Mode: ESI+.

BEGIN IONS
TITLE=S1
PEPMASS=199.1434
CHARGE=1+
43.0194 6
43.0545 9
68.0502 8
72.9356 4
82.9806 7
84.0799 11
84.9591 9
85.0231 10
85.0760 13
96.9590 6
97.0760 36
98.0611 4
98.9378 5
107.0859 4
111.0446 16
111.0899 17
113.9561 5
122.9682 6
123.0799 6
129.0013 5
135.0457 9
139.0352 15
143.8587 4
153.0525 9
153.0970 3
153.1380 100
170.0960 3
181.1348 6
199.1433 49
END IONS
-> C10H19N2O2+; most likely C10H18N2O2 as [M+H]+. No structure assigned.
Peak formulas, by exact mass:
  199.1433 precursor
  153.1380 C9H17N2+ loss of CH2O2
  123.0799 C8H11O+ loss of C2H8N2O
  111.0446 C6H7O2+ loss of C4H12N2
  98.0611 C5H8NO+
  97.0760 C5H9N2+
  85.0760 C4H9N2+
  84.0799 C5H10N+
  68.0502 C4H6N+
  43.0545 C3H7+

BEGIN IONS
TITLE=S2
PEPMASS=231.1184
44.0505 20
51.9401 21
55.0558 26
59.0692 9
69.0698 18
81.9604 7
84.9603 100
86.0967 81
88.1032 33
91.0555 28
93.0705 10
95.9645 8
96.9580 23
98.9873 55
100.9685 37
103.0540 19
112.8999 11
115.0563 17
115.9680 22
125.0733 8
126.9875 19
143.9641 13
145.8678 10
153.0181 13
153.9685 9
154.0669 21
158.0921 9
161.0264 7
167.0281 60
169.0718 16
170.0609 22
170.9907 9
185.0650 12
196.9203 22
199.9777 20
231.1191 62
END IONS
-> By mass alone: 103.0540 C8H7+, 93.0705 C7H9+, 86.0967 C5H12N+, 69.0698 C5H9+, 44.0505 C2H6N+. Often a marker: 86.0967 (leucine or isoleucine immonium); isomers are possible. No formula scored well. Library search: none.

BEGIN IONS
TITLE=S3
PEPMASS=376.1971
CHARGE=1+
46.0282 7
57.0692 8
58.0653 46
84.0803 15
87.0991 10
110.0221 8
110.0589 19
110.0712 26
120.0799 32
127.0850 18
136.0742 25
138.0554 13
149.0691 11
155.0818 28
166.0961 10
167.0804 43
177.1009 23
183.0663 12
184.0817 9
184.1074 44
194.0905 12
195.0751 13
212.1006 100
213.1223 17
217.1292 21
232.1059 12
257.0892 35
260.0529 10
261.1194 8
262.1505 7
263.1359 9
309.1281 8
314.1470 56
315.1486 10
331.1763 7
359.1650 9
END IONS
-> By mass alone: 138.0554 C7H8NO2+, 84.0803 C5H10N+, 58.0653 C3H8N+, 57.0692 C4H9+. No formula scored well. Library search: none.

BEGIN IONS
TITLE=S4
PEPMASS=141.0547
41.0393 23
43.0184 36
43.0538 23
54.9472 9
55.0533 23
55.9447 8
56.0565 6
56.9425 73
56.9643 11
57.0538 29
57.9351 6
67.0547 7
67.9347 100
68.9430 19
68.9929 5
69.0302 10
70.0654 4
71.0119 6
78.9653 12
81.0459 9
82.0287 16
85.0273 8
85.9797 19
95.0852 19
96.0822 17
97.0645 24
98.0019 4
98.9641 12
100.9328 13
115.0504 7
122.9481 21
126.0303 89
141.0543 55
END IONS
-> C7H9O3+; most likely C7H8O3 as [M+H]+. No structure assigned. Much of the strong signal is not assigned to this ion.

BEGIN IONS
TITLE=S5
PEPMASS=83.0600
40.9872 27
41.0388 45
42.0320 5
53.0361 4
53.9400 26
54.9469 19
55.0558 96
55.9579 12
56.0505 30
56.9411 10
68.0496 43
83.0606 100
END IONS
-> Tentative composition C4H7N2+. The call may need more than this one scan.

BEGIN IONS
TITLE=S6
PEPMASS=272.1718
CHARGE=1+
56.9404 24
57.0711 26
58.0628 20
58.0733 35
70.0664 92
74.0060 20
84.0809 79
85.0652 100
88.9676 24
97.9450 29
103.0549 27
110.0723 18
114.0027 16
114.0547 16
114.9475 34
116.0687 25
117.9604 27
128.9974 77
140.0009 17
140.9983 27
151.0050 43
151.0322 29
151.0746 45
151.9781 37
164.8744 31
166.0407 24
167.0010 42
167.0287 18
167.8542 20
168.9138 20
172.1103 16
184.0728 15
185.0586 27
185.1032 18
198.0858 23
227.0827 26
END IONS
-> By mass alone: 84.0809 C5H10N+. Often a marker: 84.0809 (lysine or pipecolate immonium); isomers are possible. No formula scored well. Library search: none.

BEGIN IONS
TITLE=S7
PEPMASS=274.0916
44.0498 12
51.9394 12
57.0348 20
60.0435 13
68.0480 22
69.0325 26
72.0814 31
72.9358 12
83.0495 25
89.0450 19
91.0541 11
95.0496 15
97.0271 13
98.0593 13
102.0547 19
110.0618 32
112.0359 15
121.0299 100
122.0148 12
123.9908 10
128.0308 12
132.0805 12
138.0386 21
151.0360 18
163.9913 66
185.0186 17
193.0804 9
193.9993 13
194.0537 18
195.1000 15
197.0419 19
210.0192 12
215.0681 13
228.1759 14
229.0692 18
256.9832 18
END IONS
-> Losses from the precursor: CH3NO to 229.0692, C6H8O6 to 98.0593. By mass alone: 102.0547 C4H8NO2+, 95.0496 C6H7O+, 91.0541 C7H7+, 83.0495 C5H7O+, 72.0814 C4H10N+, 60.0435 C2H6NO+, 44.0498 C2H6N+. No formula scored well. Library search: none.

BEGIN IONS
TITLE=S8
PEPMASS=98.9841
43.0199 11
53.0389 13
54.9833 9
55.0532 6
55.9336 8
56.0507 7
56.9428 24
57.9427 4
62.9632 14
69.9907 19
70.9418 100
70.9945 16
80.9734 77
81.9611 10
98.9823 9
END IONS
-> Reads as inorganic or metal-containing ion.

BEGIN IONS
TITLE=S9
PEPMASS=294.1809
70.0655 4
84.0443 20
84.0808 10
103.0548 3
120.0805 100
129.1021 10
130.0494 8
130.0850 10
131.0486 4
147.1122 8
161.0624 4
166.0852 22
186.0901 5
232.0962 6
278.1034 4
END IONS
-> C15H24N3O3+; most likely C15H23N3O3 as [M+H]+. No structure assigned.
Peak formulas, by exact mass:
  186.0901 C12H12NO+
  166.0852 C9H12NO2+
  147.1122 C6H15N2O2+
  130.0850 C6H12NO2+
  130.0494 C5H8NO3+
  129.1021 C6H13N2O+
  120.0805 C8H10N+
  84.0808 C5H10N+
  84.0443 C4H6NO+
  70.0655 C4H8N+

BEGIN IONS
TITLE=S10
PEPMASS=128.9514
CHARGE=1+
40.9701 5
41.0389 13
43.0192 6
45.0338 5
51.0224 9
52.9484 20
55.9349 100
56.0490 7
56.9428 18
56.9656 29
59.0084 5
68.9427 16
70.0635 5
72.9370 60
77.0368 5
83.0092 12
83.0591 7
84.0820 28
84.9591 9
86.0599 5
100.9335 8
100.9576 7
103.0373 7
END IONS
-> No formula scored well. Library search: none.

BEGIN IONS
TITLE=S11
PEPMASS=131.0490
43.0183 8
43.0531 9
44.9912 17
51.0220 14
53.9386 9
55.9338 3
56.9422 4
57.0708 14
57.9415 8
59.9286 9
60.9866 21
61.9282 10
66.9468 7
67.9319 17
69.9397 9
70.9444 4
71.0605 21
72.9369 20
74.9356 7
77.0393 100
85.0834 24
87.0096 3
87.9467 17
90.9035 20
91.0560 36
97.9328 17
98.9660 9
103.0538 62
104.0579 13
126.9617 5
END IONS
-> Tentative composition C9H7O+. Much of the strong signal is not assigned to this ion.

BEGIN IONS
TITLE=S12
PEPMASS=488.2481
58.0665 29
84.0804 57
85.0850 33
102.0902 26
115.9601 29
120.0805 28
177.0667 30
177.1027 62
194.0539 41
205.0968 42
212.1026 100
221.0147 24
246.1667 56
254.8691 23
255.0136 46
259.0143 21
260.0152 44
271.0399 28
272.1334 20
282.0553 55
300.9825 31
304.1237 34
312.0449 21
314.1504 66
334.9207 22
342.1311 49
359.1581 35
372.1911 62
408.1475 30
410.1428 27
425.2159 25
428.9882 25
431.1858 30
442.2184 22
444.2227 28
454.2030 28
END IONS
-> By mass alone: 120.0805 C8H10N+, 84.0804 C5H10N+. Often a marker: 120.0805 (phenylalanine immonium), 84.0804 (lysine or pipecolate immonium); isomers are possible. No formula scored well. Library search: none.

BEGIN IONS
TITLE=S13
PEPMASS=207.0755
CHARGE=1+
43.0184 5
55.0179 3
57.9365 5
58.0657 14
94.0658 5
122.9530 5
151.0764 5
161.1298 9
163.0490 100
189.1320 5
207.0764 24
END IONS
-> By mass alone: 58.0657 C3H8N+, 43.0184 C2H3O+. Ranked ion formulas (unconfirmed): C10H11N2O3+ (score 0.28, explains 53%). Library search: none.

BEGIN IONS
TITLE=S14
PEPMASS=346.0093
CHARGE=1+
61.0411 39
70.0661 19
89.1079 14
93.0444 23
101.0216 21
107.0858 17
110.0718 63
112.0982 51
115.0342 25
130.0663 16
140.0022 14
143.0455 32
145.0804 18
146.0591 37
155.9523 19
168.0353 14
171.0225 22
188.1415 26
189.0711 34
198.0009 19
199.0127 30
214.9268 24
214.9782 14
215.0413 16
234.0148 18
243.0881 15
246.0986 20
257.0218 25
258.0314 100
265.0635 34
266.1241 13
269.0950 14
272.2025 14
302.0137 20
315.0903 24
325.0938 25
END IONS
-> By mass alone: 107.0858 C8H11+, 93.0444 C5H5N2+, 89.1079 C4H13N2+, 70.0661 C4H8N+. Often a marker: 70.0661 (proline immonium); isomers are possible. No formula scored well. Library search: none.

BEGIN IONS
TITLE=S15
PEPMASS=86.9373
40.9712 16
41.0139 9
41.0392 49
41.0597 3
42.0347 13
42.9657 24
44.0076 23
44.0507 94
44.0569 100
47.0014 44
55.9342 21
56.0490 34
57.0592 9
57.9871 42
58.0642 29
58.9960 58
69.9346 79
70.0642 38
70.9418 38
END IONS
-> No formula scored well. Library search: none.

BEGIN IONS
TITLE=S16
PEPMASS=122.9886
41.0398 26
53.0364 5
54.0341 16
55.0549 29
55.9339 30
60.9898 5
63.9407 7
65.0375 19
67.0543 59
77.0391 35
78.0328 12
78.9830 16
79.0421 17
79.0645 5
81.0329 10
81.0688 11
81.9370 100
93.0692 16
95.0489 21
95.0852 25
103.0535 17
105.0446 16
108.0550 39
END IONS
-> No formula scored well. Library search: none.

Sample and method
Organism or sample type: Homo sapiens
Instrument: 6545 Q-TOF LC/MS
Title: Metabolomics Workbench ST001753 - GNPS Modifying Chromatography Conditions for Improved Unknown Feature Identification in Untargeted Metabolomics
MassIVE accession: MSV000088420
